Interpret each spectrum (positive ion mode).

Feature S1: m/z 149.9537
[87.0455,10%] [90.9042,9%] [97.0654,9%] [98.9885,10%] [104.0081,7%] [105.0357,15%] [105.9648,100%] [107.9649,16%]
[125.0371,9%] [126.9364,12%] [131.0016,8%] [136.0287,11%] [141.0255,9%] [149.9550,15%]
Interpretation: Reads as inorganic or metal-containing ion. This scan alone may not settle the call. (p = 0.77). tR 3.4 min.

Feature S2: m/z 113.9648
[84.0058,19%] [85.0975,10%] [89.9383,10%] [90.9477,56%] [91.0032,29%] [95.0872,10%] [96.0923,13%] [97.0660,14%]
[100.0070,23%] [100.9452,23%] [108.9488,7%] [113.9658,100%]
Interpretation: Reads as inorganic or metal-containing ion. This scan alone may not settle the call. (p = 0.78). tR 3.2 min.

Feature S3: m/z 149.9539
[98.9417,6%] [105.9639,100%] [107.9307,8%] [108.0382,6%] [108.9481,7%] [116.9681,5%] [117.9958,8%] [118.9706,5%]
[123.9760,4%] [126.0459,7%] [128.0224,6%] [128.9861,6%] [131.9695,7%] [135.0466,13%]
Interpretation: Reads as inorganic or metal-containing ion. (p = 0.80). tR 3.3 min.

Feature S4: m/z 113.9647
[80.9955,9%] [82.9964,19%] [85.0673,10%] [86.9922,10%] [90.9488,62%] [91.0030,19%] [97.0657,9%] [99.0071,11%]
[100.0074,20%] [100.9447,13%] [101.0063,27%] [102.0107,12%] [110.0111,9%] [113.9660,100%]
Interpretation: No annotation. tR 3.3 min.

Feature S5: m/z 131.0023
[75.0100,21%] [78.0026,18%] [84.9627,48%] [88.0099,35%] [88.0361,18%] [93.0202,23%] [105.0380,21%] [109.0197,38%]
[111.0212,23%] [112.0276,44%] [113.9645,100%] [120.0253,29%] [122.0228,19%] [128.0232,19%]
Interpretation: Unknown. tR 3.2 min.

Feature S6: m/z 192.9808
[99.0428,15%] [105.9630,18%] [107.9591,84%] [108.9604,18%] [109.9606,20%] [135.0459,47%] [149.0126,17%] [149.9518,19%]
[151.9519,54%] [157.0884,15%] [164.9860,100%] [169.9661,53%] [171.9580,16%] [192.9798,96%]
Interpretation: Reads as inorganic or metal-containing ion. (p = 0.65). tR 3.3 min.

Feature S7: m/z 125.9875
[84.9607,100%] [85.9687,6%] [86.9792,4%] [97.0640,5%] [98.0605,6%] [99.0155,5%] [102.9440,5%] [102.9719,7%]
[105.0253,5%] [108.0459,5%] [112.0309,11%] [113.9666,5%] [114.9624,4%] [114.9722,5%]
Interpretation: Tentative composition C3H6Cl2N+. This scan alone may not settle the call. (p = 0.87). tR 3.2 min.
Peak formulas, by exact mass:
84.9607 = CH3Cl2+

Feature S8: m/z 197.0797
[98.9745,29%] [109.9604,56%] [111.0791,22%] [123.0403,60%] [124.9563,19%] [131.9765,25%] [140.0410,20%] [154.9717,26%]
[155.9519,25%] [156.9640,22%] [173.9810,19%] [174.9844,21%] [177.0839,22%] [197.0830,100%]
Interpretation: Losses from the precursor: C3H2O3 to 111.0791. tR 3.2 min.

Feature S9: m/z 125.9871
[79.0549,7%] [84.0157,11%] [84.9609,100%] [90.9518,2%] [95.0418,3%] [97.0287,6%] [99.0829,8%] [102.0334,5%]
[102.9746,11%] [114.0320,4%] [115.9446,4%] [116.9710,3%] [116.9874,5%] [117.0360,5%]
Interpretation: Tentative composition C3H6Cl2N+. This scan alone may not settle the call. (p = 0.88). tR 3.4 min.
Peak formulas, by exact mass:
84.9609 = CH3Cl2+

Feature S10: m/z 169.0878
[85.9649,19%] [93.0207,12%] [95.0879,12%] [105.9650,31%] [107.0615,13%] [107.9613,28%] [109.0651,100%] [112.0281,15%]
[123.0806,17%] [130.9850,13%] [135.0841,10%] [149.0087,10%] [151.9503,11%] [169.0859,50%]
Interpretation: Losses from the precursor: C2H2O3 to 95.0879. tR 3.3 min.

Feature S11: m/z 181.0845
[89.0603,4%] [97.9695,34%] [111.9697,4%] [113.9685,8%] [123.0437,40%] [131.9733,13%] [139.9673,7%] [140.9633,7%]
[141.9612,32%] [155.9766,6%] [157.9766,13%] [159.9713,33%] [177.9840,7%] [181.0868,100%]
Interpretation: Reads as inorganic or metal-containing ion. (p = 0.80). tR 3.2 min.

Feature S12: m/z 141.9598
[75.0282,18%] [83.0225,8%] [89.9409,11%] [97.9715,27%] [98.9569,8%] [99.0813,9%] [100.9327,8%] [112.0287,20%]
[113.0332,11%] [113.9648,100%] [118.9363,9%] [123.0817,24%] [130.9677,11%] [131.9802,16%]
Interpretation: Reads as inorganic or metal-containing ion. (p = 0.65). tR 3.2 min.

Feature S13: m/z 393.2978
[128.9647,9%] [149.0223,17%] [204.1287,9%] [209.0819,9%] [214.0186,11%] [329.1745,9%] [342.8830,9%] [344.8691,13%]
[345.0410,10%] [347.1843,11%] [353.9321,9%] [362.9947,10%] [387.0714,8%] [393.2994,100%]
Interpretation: Tentative composition C22H42NaO4+. Another ion of the same compound would help confirm this. tR 3.2 min.

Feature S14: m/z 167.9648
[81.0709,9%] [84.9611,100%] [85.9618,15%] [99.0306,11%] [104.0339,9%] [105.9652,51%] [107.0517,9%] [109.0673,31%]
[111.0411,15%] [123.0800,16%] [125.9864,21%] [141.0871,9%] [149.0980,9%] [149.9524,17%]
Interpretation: No confident match or formula. tR 3.3 min.

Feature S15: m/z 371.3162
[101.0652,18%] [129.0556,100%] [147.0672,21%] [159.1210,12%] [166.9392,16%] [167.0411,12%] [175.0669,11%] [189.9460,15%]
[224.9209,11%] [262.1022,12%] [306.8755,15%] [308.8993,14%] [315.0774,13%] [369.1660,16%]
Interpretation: Tentative composition C22H43O4+. Some main peaks are unassigned, so the spectrum may be mixed. tR 3.2 min.

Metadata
Organism: Mus musculus
Instrument: maXis 4G
Preparation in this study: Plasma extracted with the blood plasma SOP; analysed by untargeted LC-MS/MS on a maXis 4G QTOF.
Group: germ-free mouse
Data set: Nobel twin study blood plasma
Accession: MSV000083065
